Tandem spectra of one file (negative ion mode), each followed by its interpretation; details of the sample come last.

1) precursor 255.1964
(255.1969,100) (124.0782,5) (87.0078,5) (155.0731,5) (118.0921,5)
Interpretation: Ion formula probably C15H27O3-. This scan alone may not settle the call. The spectrum may be mixed. Eluted at 882 s. Collision energy 30.

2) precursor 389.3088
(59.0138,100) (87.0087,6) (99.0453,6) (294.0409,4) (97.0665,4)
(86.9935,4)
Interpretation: Candidate ion formulas, none certain: C22H45O3S- (score 0.62, explains 71%). If right, neutral C22H46O3S, [M-H]-. Under C22H45O3S-: main product ions: 99.0453 C5H7O2-, 87.0087 C3H3O3-, 59.0138 C2H3O2-. The spectrum may be mixed. Eluted at 882 s. Collision energy 30.

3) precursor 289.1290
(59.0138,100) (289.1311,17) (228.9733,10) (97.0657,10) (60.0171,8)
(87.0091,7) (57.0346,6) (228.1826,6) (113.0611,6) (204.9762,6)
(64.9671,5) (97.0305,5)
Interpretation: Ion formula probably C13H21O7-. The spectrum may be mixed. Eluted at 882 s. Collision energy 30.
Peak formulas, by exact mass: 57.0346 C3H5O- | 59.0138 C2H3O2- | 87.0091 C3H3O3- | 97.0657 C6H9O- (loss of C7H12O6) | 113.0611 C6H9O2- (loss of C7H12O5) | 289.1311 precursor

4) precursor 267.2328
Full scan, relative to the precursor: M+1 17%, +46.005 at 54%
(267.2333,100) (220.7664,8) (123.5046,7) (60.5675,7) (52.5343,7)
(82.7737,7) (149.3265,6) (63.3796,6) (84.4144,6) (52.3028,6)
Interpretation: Ion formula C17H31O2-; adduct and structure open. This scan alone may not settle the call. Eluted at 882 s. Collision energy 30.

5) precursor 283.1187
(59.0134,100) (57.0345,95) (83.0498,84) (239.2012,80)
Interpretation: Likely formula C14H20O6 ([M-H]-, ion C14H19O6-). This scan alone may not settle the call. The spectrum may be mixed. Eluted at 882 s. Collision energy 30.
Peak formulas, by exact mass: 57.0345 C3H5O- | 59.0134 C2H3O2- | 83.0498 C5H7O-

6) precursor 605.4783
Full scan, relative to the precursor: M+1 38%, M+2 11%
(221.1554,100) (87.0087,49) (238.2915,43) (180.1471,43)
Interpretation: Ion formula probably C37H65O6-. Eluted at 882 s. Collision energy 30.
Peak formulas, by exact mass: 87.0087 C3H3O3- | 221.1554 C14H21O2-

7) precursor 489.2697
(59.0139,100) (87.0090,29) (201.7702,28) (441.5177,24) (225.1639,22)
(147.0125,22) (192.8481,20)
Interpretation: Ion formula probably C24H41O10-. This scan alone may not settle the call. The spectrum may be mixed. Eluted at 883 s. Collision energy 30.
Peak formulas, by exact mass: 59.0139 C2H3O2- | 87.0090 C3H3O3- | 225.1639 C17H21-

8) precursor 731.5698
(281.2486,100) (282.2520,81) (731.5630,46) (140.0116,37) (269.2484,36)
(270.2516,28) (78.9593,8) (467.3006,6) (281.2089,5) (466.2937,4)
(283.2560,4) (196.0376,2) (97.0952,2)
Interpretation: Tentatively the lipid PE-Cer 38:1;O3 (C40H81N2O7P, [M-H]-). The spectrum may be mixed. Eluted at 883 s. Collision energy 30.
Peak formulas, by exact mass: 78.9593 O3P- | 140.0116 C2H7NO4P- | 269.2484 C17H33O2- | 281.2486 C18H33O2- | 466.2937 C22H45NO7P- | 731.5630 precursor

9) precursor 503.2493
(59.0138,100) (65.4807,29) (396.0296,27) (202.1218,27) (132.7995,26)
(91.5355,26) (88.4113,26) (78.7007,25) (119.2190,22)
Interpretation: Ion formula probably C24H39O11-. Another ion of the same compound would help confirm this. Much of the strong signal is not assigned to this ion. The spectrum may be mixed. Eluted at 883 s. Collision energy 30.

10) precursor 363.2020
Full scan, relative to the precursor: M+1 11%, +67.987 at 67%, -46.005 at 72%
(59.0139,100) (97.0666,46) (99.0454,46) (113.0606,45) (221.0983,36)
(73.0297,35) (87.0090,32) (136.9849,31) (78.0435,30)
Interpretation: Ion formula C17H31O8-; adduct and structure open. This scan alone may not settle the call. Eluted at 883 s. Collision energy 30.
Peak formulas, by exact mass: 59.0139 C2H3O2- | 73.0297 C3H5O2- | 87.0090 C3H3O3- | 97.0666 C6H9O- | 99.0454 C5H7O2- | 113.0606 C6H9O2-

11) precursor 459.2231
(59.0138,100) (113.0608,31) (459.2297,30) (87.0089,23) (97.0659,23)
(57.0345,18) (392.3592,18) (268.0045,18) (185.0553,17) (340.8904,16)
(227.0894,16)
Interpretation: Ion formula probably C22H35O10-. Another ion of the same compound would help confirm this. The spectrum may be mixed. Eluted at 883 s. Collision energy 30.
Peak formulas, by exact mass: 57.0345 C3H5O- | 59.0138 C2H3O2- | 87.0089 C3H3O3- | 97.0659 C6H9O- | 113.0608 C6H9O2-

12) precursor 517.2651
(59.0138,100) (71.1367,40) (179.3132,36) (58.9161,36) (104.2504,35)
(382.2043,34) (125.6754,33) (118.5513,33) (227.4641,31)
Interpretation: Ion formula probably C25H41O11-. This scan alone may not settle the call. Much of the strong signal is not assigned to this ion. The spectrum may be mixed. Eluted at 883 s. Collision energy 30.

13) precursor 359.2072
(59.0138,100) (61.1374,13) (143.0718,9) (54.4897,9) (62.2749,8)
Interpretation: Ion formula C18H31O7-; adduct and structure open. This scan alone may not settle the call. The spectrum may be mixed. Eluted at 883 s. Collision energy 30.
Peak formulas, by exact mass: 59.0138 C2H3O2- | 143.0718 C7H11O3-

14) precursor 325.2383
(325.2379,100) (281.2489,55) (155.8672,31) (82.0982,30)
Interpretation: Ion formula probably C19H33O4-. This scan alone may not settle the call. The spectrum may be mixed. Eluted at 883 s. Collision energy 30.

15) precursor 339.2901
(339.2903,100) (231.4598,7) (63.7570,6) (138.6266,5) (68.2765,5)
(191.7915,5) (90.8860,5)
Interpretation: Ion formula probably C21H39O3-. This scan alone may not settle the call. The spectrum may be mixed. Eluted at 884 s. Collision energy 30.

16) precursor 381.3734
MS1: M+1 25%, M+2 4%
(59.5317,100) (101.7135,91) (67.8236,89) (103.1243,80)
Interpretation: Ion formula probably C25H49O2-. This scan alone may not settle the call. Much of the strong signal is not assigned to this ion. Eluted at 884 s. Collision energy 30.

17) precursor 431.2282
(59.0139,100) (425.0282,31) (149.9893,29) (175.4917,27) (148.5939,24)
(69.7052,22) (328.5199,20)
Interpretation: Ion formula C21H35O9-; adduct and structure open. This scan alone may not settle the call. Much of the strong signal is not assigned to this ion. The spectrum may be mixed. Eluted at 884 s. Collision energy 30.

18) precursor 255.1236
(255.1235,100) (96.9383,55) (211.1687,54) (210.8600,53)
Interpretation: Ion formula probably C13H19O5-. This scan alone may not settle the call. The spectrum may be mixed. Eluted at 884 s. Collision energy 30.

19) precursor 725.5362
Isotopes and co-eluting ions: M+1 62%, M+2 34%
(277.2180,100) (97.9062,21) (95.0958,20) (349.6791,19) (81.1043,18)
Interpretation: Candidate ion formulas, none certain: C45H73O7- (score 0.10, explains 36%). Eluted at 884 s. Collision energy 30.

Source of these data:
Species: Caenorhabditis elegans
Instrument: Thermo Orbitrap ID-X Tribrid
Preparation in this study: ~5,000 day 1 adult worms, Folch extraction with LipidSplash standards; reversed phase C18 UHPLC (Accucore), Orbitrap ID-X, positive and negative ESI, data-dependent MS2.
Time: day 1 adult
Genotype: osm-8(dr170) mutant
Method: negative mode lipidomics, C18
Material: whole worms (day 1 adults)
Medium: NGM plates with OP50, 51 mM NaCl
Data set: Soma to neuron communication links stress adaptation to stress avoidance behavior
